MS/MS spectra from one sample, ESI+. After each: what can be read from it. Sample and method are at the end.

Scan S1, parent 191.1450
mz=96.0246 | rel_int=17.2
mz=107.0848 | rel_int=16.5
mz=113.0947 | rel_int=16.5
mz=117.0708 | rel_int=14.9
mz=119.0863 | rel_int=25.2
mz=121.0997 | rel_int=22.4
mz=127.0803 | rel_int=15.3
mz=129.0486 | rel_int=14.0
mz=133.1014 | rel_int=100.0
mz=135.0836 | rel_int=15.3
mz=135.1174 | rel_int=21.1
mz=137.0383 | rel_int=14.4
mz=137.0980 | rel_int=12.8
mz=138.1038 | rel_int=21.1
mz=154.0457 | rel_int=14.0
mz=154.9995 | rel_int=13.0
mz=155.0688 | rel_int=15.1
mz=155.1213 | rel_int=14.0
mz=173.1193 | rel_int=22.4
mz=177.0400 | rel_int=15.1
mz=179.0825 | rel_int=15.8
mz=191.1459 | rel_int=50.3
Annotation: Low-mass fragments fit 133.1014 C10H13+. Retention 3.6 min.

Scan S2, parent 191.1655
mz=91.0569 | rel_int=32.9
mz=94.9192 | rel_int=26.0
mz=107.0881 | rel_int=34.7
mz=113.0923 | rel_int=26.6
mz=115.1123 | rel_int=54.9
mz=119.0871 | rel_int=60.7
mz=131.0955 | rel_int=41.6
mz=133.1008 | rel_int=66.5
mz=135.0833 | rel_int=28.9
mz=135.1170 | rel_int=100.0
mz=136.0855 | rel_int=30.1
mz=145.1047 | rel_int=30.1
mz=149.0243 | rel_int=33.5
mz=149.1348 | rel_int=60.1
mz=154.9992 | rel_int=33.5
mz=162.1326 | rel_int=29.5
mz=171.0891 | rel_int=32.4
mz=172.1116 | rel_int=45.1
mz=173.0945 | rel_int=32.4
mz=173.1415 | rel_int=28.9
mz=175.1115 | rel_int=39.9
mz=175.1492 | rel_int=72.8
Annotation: Low-mass fragments fit 135.1170 C10H15+, 133.1008 C10H13+, 115.1123 C7H15O+. Retention 3.9 min.

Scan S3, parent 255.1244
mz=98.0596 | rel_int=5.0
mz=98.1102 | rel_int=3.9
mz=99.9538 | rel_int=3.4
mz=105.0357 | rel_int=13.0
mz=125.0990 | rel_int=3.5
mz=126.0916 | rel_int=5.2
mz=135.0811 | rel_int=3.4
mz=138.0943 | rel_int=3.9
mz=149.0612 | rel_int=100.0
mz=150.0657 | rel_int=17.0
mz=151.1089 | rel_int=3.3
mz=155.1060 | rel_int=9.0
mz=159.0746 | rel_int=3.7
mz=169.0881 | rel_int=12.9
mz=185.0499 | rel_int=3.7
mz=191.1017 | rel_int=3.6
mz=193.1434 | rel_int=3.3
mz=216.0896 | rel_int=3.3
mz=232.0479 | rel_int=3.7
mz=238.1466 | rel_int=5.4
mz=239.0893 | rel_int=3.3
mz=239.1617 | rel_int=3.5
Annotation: Best ion formula, uncertain: C13H19O5+. This scan alone may not settle the call. Retention 3.4 min.

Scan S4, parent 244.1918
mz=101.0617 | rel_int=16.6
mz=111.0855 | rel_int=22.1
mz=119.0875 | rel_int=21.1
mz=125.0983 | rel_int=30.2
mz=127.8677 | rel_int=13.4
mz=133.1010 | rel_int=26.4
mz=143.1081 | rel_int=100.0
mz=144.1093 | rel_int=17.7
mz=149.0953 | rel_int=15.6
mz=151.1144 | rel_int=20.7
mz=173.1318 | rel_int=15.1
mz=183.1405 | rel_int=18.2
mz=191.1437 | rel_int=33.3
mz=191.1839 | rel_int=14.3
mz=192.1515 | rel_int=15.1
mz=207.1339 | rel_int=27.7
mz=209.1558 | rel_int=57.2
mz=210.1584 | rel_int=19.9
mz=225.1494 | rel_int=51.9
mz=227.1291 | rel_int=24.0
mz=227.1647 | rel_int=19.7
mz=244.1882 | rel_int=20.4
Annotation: Best ion formula, uncertain: C13H26NO3+. Some main peaks are unassigned, so the spectrum may be mixed. Retention 3.4 min.

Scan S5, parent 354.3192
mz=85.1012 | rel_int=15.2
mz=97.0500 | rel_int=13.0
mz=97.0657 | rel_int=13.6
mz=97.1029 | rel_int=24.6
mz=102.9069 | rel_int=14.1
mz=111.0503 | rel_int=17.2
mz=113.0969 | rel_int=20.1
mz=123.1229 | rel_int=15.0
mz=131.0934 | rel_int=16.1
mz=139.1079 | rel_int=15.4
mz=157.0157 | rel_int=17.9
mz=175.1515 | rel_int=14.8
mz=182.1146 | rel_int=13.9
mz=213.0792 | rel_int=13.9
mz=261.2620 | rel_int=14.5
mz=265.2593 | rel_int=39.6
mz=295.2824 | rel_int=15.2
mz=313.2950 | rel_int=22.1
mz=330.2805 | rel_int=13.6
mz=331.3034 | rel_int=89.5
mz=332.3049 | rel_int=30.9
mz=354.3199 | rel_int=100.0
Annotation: Low-mass fragments fit 97.0500 C3H5N4+, 85.1012 C6H13+. Retention 7.4 min.

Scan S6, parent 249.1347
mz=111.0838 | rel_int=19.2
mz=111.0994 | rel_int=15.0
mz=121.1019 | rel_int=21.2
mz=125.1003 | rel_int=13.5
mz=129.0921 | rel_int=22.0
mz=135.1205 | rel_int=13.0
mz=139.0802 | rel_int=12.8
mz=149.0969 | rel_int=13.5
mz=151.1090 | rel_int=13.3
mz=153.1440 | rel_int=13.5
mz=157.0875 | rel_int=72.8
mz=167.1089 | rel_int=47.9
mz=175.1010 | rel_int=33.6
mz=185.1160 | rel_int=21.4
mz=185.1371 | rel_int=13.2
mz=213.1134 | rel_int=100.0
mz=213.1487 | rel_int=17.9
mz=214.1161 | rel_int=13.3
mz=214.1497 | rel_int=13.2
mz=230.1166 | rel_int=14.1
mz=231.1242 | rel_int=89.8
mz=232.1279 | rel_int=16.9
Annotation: Best ion formula, uncertain: C11H21O6+. This scan alone may not settle the call. Retention 2.6 min.

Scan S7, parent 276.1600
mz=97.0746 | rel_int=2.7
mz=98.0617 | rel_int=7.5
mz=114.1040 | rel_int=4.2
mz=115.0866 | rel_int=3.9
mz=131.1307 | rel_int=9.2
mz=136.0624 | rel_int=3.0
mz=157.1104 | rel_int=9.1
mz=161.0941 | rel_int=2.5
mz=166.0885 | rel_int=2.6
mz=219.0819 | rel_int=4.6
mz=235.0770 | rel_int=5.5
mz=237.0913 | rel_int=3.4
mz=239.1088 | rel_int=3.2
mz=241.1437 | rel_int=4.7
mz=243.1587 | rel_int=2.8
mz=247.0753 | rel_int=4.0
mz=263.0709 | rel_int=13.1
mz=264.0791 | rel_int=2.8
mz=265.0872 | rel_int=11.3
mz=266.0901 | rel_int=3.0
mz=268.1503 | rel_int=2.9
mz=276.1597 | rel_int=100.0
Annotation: Best ion formula, uncertain: C16H22NO3+. The call may need more than this one scan. Retention 2.6 min.

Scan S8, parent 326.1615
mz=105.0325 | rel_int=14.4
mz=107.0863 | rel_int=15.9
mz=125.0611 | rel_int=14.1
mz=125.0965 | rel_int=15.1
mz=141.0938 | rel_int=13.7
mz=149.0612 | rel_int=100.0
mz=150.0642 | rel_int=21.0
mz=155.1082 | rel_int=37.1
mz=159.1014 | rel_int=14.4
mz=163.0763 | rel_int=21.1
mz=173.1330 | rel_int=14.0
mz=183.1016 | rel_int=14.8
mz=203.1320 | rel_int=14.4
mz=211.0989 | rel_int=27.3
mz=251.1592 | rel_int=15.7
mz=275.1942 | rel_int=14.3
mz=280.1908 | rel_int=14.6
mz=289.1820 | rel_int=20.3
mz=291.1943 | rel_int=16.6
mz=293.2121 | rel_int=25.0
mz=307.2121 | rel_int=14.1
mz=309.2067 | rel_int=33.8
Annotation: Low-mass fragments fit 159.1014 C8H15O3+, 125.0965 C8H13O+. Retention 4.3 min.

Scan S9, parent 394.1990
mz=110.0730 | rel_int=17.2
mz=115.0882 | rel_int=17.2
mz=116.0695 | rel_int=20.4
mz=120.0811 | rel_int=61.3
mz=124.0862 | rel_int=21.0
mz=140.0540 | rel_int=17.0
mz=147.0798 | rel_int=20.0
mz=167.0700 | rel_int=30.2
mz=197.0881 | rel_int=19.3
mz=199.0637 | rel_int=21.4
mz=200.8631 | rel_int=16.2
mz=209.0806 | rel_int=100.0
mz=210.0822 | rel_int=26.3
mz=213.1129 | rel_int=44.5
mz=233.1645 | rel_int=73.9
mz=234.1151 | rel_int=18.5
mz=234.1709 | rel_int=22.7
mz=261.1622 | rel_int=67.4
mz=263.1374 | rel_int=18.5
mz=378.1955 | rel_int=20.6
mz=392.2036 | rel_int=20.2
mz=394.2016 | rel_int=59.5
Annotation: Low-mass fragments fit 124.0862 C6H10N3+, 120.0811 C8H10N+, 116.0695 C5H10NO2+. Possible markers: 120.0811 (phenylalanine immonium). Retention 2.2 min.

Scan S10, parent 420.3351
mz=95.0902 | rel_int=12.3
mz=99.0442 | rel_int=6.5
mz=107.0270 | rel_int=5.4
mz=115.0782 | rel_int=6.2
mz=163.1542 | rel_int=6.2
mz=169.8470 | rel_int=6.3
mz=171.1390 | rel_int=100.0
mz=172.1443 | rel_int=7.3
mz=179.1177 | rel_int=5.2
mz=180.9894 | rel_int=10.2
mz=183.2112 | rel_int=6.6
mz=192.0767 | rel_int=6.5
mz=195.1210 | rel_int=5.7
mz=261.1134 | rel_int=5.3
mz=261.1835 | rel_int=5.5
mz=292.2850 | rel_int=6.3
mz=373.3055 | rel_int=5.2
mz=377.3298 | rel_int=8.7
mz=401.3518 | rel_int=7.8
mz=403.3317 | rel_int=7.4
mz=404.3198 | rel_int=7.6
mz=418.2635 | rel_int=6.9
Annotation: Low-mass fragments fit 163.1542 C6H19N4O+, 99.0442 C5H7O2+. Retention 7.5 min.

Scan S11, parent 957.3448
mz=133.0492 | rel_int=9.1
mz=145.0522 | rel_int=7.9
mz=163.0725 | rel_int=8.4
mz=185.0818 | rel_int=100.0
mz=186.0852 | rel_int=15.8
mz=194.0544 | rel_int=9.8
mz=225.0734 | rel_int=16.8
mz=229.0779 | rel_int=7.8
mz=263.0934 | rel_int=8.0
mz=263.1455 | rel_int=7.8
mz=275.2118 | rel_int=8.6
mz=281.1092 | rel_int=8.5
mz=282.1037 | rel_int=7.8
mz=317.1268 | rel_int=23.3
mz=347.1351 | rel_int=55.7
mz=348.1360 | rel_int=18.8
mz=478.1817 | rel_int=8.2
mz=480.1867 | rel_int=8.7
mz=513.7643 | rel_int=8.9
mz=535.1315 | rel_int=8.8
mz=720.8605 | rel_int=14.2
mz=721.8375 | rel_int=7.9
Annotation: Best ion formula, uncertain: C40H61O26+. Another ion of the same compound would help confirm this. Retention 2.2 min.

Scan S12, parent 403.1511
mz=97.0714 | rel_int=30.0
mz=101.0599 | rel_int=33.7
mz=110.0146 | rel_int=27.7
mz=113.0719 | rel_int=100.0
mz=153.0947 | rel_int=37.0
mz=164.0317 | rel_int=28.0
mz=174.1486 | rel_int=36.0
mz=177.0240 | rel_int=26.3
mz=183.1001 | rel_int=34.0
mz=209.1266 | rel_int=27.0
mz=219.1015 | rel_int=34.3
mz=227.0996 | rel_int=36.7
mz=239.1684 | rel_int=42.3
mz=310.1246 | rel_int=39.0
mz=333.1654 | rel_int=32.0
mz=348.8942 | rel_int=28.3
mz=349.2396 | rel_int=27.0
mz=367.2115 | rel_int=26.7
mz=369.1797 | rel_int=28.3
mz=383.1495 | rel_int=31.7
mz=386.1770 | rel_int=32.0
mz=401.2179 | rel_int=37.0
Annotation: Low-mass fragments fit 174.1486 C9H20NO2+, 101.0599 C5H9O2+. Retention 2.8 min.

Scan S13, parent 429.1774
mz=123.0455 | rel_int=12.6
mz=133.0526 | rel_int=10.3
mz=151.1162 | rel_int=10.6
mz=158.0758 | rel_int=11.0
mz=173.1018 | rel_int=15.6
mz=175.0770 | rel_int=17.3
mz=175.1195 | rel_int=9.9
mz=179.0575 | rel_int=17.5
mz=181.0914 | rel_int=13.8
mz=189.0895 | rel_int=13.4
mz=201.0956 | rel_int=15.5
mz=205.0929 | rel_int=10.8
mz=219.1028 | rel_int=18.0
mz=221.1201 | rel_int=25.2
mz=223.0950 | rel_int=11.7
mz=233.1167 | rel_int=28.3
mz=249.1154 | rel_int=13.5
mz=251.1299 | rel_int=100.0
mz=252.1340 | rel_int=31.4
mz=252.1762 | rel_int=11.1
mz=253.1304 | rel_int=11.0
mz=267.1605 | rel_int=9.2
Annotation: Low-mass fragments fit 173.1018 C6H13N4O2+. Retention 2.7 min.

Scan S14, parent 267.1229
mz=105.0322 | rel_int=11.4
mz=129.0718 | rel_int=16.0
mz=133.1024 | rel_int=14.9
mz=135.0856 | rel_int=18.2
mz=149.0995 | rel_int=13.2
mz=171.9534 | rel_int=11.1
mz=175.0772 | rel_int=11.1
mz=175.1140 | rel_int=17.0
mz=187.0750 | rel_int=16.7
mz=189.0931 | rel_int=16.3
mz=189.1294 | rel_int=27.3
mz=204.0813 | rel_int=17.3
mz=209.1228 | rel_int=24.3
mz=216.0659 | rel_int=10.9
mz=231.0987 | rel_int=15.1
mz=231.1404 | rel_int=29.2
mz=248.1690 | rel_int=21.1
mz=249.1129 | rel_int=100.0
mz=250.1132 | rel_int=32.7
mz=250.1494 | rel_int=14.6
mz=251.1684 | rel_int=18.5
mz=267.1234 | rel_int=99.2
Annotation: Best ion formula, uncertain: C14H19O5+. Retention 3.3 min.

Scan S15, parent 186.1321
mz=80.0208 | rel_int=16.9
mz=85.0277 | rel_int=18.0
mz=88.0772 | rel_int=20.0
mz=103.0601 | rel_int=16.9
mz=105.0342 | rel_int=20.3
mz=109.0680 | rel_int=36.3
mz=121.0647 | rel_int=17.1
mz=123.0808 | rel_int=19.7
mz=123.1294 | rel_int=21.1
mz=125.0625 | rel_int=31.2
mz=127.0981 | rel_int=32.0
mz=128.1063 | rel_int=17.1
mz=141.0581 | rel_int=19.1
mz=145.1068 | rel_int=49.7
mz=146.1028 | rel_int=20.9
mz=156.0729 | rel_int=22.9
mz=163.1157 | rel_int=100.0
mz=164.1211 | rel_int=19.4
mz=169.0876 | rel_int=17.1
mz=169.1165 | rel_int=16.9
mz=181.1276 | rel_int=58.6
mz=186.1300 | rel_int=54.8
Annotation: Low-mass fragments fit 145.1068 C5H13N4O+. Retention 3.9 min.

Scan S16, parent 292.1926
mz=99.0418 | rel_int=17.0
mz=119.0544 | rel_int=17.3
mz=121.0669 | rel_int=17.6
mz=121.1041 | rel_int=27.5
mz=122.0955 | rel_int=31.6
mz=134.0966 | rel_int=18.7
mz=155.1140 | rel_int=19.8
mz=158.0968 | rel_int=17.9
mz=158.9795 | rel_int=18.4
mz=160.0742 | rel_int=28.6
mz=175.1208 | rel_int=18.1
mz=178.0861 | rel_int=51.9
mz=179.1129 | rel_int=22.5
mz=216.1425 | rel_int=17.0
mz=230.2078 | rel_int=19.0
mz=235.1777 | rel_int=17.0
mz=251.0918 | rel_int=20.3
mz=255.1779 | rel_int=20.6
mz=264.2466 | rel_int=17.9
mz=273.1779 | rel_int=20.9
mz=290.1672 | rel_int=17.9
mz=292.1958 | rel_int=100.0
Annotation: Candidate ion formulas, none certain: C17H26NO3+ (score 0.37, explains 29%). Low-mass fragments fit 158.0968 C11H12N+, 134.0966 C9H12N+. Retention 5.5 min.

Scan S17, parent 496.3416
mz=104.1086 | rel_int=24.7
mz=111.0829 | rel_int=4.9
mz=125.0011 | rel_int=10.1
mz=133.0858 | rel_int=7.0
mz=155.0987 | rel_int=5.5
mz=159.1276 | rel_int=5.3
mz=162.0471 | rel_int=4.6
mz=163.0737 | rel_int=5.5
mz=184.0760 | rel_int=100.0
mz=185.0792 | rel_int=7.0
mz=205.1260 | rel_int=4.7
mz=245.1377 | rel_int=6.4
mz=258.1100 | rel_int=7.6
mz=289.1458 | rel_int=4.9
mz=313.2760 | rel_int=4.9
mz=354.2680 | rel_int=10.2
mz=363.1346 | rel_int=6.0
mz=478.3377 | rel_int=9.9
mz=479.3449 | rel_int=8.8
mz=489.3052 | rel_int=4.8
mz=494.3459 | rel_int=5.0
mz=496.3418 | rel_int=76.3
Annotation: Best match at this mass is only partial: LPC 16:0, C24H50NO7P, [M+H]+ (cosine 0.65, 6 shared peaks). Candidate ion formulas, none certain: C24H51NO7P+ (score 0.23, explains 56%). Low-mass fragments fit 133.0858 C6H13O3+. Retention 6.1 min.

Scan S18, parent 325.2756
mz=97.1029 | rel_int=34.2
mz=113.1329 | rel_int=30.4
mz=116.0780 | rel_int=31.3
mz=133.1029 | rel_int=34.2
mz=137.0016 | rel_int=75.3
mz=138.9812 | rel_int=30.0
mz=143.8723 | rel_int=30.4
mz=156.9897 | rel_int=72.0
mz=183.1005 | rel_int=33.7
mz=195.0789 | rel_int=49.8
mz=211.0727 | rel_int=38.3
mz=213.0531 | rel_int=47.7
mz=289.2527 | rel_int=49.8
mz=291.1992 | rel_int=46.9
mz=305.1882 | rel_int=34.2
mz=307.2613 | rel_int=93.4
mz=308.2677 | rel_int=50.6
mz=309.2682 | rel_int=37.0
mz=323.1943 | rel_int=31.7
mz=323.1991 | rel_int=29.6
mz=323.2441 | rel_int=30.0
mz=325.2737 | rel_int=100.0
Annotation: Best ion formula, uncertain: C20H37O3+. This scan alone may not settle the call. Some main peaks are unassigned, so the spectrum may be mixed. Retention 5.9 min.

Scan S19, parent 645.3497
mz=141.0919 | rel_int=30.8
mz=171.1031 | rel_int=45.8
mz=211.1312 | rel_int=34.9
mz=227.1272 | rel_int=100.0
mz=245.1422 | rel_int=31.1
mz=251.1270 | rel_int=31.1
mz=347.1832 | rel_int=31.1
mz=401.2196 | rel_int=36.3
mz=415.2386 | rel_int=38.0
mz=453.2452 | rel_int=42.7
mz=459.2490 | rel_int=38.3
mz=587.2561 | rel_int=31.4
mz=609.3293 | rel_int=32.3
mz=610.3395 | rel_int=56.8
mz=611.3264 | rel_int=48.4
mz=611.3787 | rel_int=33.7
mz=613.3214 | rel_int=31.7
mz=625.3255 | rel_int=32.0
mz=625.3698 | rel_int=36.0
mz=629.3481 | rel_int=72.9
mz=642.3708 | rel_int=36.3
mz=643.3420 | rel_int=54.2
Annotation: Precursor loses CH4O to 613.3214. Retention 5.0 min.

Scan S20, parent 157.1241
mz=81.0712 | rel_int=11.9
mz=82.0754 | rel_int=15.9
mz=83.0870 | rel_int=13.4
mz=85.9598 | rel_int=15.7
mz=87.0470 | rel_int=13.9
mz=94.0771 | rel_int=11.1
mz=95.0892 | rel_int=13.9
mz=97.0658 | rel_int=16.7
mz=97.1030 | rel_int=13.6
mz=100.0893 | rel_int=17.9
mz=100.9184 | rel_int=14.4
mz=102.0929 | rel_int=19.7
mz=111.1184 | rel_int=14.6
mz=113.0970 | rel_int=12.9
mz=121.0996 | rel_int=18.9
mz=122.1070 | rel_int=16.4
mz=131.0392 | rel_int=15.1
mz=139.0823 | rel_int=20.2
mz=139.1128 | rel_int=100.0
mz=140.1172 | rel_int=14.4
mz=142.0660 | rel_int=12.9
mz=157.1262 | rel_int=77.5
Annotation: Precursor loses H2O to 139.1128, CH2O2 to 111.1184, C2H4O2 to 97.1030. Retention 4.5 min.

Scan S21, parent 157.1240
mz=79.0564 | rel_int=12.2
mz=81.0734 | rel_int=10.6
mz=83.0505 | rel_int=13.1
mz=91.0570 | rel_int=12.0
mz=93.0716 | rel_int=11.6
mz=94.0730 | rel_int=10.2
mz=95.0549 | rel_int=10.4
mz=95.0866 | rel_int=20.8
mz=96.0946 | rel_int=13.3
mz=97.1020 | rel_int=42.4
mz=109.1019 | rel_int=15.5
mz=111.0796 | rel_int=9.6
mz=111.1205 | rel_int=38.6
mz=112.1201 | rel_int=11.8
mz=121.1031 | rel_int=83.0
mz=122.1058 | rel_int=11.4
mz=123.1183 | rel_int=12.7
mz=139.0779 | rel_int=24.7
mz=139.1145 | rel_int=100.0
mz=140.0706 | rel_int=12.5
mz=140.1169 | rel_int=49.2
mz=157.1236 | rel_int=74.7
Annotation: Precursor loses 2 H2O to 121.1031, C2H4O2 to 97.1020. Retention 3.2 min.

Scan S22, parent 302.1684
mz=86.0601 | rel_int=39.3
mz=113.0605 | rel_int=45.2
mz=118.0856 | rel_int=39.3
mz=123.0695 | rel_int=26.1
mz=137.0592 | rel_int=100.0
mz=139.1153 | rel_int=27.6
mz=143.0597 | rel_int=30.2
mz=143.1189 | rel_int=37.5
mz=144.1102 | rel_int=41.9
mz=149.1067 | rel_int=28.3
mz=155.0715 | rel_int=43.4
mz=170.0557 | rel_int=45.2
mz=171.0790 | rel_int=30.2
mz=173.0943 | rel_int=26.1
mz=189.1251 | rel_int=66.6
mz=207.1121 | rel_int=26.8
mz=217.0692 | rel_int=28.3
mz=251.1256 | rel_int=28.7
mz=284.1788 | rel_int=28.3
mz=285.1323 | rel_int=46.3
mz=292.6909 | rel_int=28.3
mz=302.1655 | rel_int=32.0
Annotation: Low-mass fragments fit 149.1067 C9H13N2+, 143.0597 C9H7N2+, 118.0856 C5H12NO2+, 86.0601 C4H8NO+. Retention 2.3 min.

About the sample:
Organism or sample type: Homo sapiens
MS platform: maXis
Preparation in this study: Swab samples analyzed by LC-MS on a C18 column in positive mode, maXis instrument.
Sample metadata: material: swab, mouth; method: C18 column, positive mode, maXis
Data set: Surferbiome London
Accession: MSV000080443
